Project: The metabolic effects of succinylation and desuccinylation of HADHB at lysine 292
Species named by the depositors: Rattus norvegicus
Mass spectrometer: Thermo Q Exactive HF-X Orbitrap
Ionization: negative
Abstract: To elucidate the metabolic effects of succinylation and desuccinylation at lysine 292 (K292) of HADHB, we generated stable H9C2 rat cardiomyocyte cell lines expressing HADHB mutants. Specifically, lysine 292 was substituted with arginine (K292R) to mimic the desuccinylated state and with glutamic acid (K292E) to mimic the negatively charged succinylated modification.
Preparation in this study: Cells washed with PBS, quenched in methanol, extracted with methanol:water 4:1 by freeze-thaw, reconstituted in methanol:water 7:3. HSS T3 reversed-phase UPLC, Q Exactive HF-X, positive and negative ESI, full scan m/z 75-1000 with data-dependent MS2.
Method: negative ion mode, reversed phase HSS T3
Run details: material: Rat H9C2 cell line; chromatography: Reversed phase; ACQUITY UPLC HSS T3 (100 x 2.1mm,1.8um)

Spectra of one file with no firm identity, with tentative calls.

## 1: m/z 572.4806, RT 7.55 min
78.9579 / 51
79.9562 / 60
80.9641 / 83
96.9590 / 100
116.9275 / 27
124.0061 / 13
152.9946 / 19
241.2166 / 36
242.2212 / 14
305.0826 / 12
Unassigned.

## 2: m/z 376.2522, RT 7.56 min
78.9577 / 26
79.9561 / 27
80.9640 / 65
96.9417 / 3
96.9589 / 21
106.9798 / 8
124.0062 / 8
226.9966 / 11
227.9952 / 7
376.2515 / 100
C19H38NO4S-; most likely C19H39NO4S as [M-H]-. No structure assigned.
Assigned peaks: 376.2515 C19H38NO4S- (precursor) | 124.0062 C2H6NO3S- | 106.9798 C2H3O3S- | 96.9589 HO4S- | 80.9640 HO3S-
Structure candidates for C19H39NO4S [M-H]-, most likely first: 2-(heptadecanoylamino)ethanesulfonic acid, CCCCCCCCCCCCCCCCC(=O)NCCS(=O)(=O)O, p=0.19 | something else, p=0.81

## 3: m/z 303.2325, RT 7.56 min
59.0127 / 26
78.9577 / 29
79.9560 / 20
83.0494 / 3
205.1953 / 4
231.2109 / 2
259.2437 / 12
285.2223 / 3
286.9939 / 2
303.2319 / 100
Ion formula C20H31O2-; adduct and structure open.

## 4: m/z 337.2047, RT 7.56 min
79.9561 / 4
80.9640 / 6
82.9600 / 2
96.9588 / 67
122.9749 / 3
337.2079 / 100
Formula candidates: C16H33O5S- (score 0.20, explains 83%).

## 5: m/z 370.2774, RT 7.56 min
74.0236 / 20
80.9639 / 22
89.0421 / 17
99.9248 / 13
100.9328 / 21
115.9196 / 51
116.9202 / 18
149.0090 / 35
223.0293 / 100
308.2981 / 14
Low-mass fragments fit 74.0236 C2H4NO2-. Often a marker: 74.0236 (glycinate); isomers are possible.

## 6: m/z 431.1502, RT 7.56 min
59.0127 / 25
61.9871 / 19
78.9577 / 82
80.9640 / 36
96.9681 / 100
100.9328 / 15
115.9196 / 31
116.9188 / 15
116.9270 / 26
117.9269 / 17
Low-mass fragments fit 59.0127 C2H3O2-.

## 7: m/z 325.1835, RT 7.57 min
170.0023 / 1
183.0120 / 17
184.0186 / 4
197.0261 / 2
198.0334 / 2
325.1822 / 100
Ion formula C18H29O3S-; adduct and structure open.

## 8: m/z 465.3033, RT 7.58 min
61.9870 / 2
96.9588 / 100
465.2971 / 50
Formula candidates: C27H45O4S- (score 0.64, explains 74%). Top candidate: [M-H]- of C27H46O4S.

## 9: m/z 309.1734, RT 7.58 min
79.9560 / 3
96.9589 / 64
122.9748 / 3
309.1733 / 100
Likely C12-ae1s (tentative), CCCCCCCCCCCCOCCOS(=O)(=O)O or a close isomer (C14H30O5S, [M-H]-). Likely class: Organic sulfuric acids and derivatives.
Assigned peaks: 309.1733 C14H29O5S- (precursor) | 122.9748 C2H3O4S- | 96.9589 HO4S-
Structure candidates for C14H30O5S [M-H]-, most likely first: C12-ae1s (tentative), CCCCCCCCCCCCOCCOS(=O)(=O)O, p=0.81 | something else, p=0.19

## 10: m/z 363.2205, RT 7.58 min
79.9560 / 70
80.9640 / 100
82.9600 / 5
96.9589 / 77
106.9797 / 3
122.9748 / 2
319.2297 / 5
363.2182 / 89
C18H35O5S-; most likely C18H36O5S as [M-H]-. No structure assigned.
Assigned peaks: 363.2182 C18H35O5S- (precursor) | 319.2297 C17H35O3S- loss of CO2 | 96.9589 HO4S- | 80.9640 HO3S-
Structure candidates for C18H36O5S [M-H]-, most likely first: 2-hydroxy-3-oxooctadecane-2-sulfonic acid, CCCCCCCCCCCCCCCC(=O)C(C)(O)S(=O)(=O)O, p=0.11 | CCCCCCCCCCCCCCCC(=O)C(O)CS(=O)(=O)O (in silico), p=0.05 | 2-sulfooctadecanoic acid, CCCCCCCCCCCCCCCCC(C(=O)O)S(=O)(=O)O, p=0.04 | something else, p=0.80

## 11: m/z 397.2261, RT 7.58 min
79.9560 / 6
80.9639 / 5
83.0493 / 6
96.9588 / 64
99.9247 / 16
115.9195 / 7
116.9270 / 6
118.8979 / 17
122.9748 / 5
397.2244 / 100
Tentatively 2-[2-(2-dodecoxyethoxy)ethoxy]ethyl hydrogen sulfate, CCCCCCCCCCCCOCCOCCOCCOS(=O)(=O)O or a related isomer (C18H38O7S, [M-H]-). Likely class: Organic sulfuric acids and derivatives.
Assigned peaks: 397.2244 C18H37O7S- (precursor) | 122.9748 C2H3O4S- | 96.9588 HO4S- | 83.0493 C5H7O- | 80.9639 HO3S-
Structure candidates for C18H38O7S [M-H]-, most likely first: 2-[2-(2-dodecoxyethoxy)ethoxy]ethyl hydrogen sulfate, CCCCCCCCCCCCOCCOCCOCCOS(=O)(=O)O, p=0.40 | something else, p=0.60

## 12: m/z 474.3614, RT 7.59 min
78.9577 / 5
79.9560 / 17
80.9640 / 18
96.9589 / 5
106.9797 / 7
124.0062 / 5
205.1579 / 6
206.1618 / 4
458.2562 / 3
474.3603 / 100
Tentatively N-tetracosanoyl-taurine, CCCCCCCCCCCCCCCCCCCCCCCC(=O)NCCS(=O)(=O)O or a related isomer (C26H53NO4S, [M-H]-). Likely class: Fatty Acyls.
Assigned peaks: 474.3603 C26H52NO4S- (precursor) | 205.1579 C14H21O- | 124.0062 C2H6NO3S- | 106.9797 C2H3O3S- | 96.9589 HO4S- | 80.9640 HO3S-
Structure candidates for C26H53NO4S [M-H]-, most likely first: N-tetracosanoyl-taurine, CCCCCCCCCCCCCCCCCCCCCCCC(=O)NCCS(=O)(=O)O, p=0.63 | something else, p=0.37

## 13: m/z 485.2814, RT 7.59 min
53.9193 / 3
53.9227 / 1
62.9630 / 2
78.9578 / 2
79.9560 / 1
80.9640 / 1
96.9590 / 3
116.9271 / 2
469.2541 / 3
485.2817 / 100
Best ion formula, uncertain: C29H42O4P-.

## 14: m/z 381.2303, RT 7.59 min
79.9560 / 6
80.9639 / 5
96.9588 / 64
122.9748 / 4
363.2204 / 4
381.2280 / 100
Tentatively 2-(2-tetradecoxyethoxy)ethyl hydrogen sulfate, CCCCCCCCCCCCCCOCCOCCOS(=O)(=O)O or a related isomer (C18H38O6S, [M-H]-). Likely class: Organic sulfuric acids and derivatives.
Assigned peaks: 381.2280 C18H37O6S- (precursor) | 122.9748 C2H3O4S- | 96.9588 HO4S- | 80.9639 HO3S-
Structure candidates for C18H38O6S [M-H]-, most likely first: 2-(2-tetradecoxyethoxy)ethyl hydrogen sulfate, CCCCCCCCCCCCCCOCCOCCOS(=O)(=O)O, p=0.59 | something else, p=0.41

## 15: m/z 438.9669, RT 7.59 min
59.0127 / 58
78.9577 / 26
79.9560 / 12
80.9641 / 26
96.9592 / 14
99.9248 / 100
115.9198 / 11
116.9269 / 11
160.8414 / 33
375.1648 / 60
Low-mass fragments fit 59.0127 C2H3O2-.

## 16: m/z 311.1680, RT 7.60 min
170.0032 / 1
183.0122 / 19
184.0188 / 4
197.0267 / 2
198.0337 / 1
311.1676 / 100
C17H27O3S-; most likely C17H28O3S as [M-H]-. No structure assigned.

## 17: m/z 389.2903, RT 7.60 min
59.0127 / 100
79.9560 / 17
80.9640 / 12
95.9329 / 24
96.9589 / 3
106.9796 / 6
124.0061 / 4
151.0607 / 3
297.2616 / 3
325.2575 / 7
Formula candidates: C21H41O6- (score 0.29, explains 30%). Low-mass fragments fit 59.0127 C2H3O2-.

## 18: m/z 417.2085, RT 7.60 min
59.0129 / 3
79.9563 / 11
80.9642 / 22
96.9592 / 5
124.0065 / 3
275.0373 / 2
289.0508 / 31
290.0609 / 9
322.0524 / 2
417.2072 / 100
C18H38ClO6S-; most likely C18H38O6S as [M+Cl]-. No structure assigned. Another ion of the same compound would help confirm this.
Assigned peaks: 417.2072 C18H38ClO6S- (precursor) | 289.0508 C9H18ClO6S- | 96.9592 HO4S- | 80.9642 HO3S- | 59.0129 C2H3O2-

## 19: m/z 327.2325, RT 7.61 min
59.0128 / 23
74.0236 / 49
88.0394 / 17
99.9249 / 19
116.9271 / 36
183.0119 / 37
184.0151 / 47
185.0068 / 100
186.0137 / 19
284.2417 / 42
Best ion formula, uncertain: C22H31O2-. The call may need more than this one scan.

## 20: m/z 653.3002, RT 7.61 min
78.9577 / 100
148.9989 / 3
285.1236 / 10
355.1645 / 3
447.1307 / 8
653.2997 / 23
Best ion formula, uncertain: C33H51O9P2-.
Assigned peaks: 653.2997 C33H51O9P2- (precursor) | 447.1307 C19H29O8P2- | 285.1236 C14H22O4P- | 78.9577 O3P-

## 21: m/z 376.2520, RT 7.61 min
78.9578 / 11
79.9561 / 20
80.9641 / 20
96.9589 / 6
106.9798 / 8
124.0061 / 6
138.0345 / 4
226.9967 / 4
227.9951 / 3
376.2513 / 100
C19H38NO4S-; most likely C19H39NO4S as [M-H]-. No structure assigned.
Assigned peaks: 376.2513 C19H38NO4S- (precursor) | 124.0061 C2H6NO3S- | 106.9798 C2H3O3S- | 96.9589 HO4S- | 80.9641 HO3S-
Structure candidates for C19H39NO4S [M-H]-, most likely first: 2-(heptadecanoylamino)ethanesulfonic acid, CCCCCCCCCCCCCCCCC(=O)NCCS(=O)(=O)O, p=0.19 | something else, p=0.81

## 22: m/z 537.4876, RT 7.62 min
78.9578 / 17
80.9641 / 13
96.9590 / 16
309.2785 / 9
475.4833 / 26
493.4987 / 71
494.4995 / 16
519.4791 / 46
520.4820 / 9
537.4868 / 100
C34H65O4-; most likely C34H66O4 as [M-H]-. No structure assigned.

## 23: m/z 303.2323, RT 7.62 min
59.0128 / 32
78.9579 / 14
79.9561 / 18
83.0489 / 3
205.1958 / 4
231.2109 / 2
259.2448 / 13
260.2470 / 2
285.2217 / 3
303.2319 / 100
Tentatively the lipid FA 20:4 (C20H32O2, [M-H]-).

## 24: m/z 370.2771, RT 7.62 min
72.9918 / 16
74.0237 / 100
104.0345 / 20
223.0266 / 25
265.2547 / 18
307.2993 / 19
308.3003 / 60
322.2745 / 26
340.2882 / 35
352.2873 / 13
Low-mass fragments fit 104.0345 C3H6NO3-, 74.0237 C2H4NO2-. Often a marker: 74.0237 (glycinate); isomers are possible.

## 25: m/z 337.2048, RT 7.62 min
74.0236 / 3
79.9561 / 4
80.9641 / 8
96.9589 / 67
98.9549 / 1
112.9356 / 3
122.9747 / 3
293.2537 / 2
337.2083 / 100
Formula candidates: C16H33O5S- (score 0.18, explains 63%).

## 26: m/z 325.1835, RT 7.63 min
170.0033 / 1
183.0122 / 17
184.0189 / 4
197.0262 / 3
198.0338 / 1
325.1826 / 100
Ion formula C18H29O3S-; adduct and structure open.

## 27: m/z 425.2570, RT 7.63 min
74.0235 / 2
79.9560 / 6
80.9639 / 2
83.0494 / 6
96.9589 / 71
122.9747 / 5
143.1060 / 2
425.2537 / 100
Tentatively 2-[2-(2-tetradecoxyethoxy)ethoxy]ethyl hydrogen sulfate, CCCCCCCCCCCCCCOCCOCCOCCOS(=O)(=O)O or a related isomer (C20H42O7S, [M-H]-). Likely class: Organic sulfuric acids and derivatives.
Assigned peaks: 425.2537 C20H41O7S- (precursor) | 122.9747 C2H3O4S- | 96.9589 HO4S- | 83.0494 C5H7O-
Structure candidates for C20H42O7S [M-H]-, most likely first: 2-[2-(2-tetradecoxyethoxy)ethoxy]ethyl hydrogen sulfate, CCCCCCCCCCCCCCOCCOCCOCCOS(=O)(=O)O, p=0.50 | something else, p=0.50

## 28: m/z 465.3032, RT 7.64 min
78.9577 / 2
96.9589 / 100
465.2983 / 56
[M-H]- of C27H46O4S; best candidate, uncertain: cholesterol sulfate, CC(C)CCCC(C)C1CCC2C3CC=C4CC(OS(=O)(=O)O)CCC4(C)C3CCC12C. Likely class: Steroids and steroid derivatives.
Assigned peaks: 465.2983 C27H45O4S- (precursor) | 96.9589 HO4S-
Structure candidates for C27H46O4S [M-H]-, most likely first: cholesterol sulfate, CC(C)CCCC(C)C1CCC2C3CC=C4CC(OS(=O)(=O)O)CCC4(C)C3CCC12C, p=0.50 | CC(CCC(C)(C)C)C1CCC2C3CC=C4CC(OS(=O)(=O)O)CCC4(C)C3CCC12C, p=0.11 | CC(C)CCCC(C)C1CC2C3CC=C4CC(OS(=O)(=O)O)CCC4(C)C3CCC2(C)C1, p=0.04 | something else, p=0.35

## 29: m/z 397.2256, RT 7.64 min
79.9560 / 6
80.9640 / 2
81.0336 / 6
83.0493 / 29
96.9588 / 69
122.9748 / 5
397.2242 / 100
Tentatively 2-[2-(2-dodecoxyethoxy)ethoxy]ethyl hydrogen sulfate, CCCCCCCCCCCCOCCOCCOCCOS(=O)(=O)O or a related isomer (C18H38O7S, [M-H]-). Likely class: Organic sulfuric acids and derivatives.
Assigned peaks: 397.2242 C18H37O7S- (precursor) | 122.9748 C2H3O4S- | 96.9588 HO4S- | 83.0493 C5H7O- | 81.0336 C5H5O-
Structure candidates for C18H38O7S [M-H]-, most likely first: 2-[2-(2-dodecoxyethoxy)ethoxy]ethyl hydrogen sulfate, CCCCCCCCCCCCOCCOCCOCCOS(=O)(=O)O, p=0.56 | something else, p=0.44

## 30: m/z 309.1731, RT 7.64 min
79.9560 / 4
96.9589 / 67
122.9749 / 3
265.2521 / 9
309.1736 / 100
Formula candidates: C14H29O5S- (score 0.75, explains 79%). Top candidate: [M-H]- of C14H30O5S. Under C14H29O5S-: peaks explained: 122.9749 C2H3O4S-, 96.9589 HO4S-.

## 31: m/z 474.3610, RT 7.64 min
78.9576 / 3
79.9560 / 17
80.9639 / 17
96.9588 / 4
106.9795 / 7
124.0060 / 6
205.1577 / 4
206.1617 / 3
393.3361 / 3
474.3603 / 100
Tentatively N-tetracosanoyl-taurine, CCCCCCCCCCCCCCCCCCCCCCCC(=O)NCCS(=O)(=O)O or a related isomer (C26H53NO4S, [M-H]-). Likely class: Fatty Acyls.
Assigned peaks: 474.3603 C26H52NO4S- (precursor) | 393.3361 C25H45O3- loss of CH7NOS | 205.1577 C14H21O- | 124.0060 C2H6NO3S- | 106.9795 C2H3O3S- | 96.9588 HO4S- | 80.9639 HO3S-
Structure candidates for C26H53NO4S [M-H]-, most likely first: N-tetracosanoyl-taurine, CCCCCCCCCCCCCCCCCCCCCCCC(=O)NCCS(=O)(=O)O, p=0.63 | something else, p=0.37

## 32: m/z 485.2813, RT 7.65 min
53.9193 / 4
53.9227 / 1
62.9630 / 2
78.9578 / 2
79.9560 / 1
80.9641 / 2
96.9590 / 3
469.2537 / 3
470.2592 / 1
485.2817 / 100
Best ion formula, uncertain: C29H42O4P-.

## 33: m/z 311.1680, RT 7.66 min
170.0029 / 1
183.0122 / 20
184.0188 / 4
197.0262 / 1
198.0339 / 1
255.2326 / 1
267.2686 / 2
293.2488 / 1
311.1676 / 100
Best ion formula, uncertain: C17H27O3S-. The call may need more than this one scan.

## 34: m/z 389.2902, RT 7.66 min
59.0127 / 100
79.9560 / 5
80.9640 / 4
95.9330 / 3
Formula candidates: C21H41O6- (score 0.79, explains 49%). Top candidate: [M-H]- of C21H42O6. Low-mass fragments fit 59.0127 C2H3O2-.
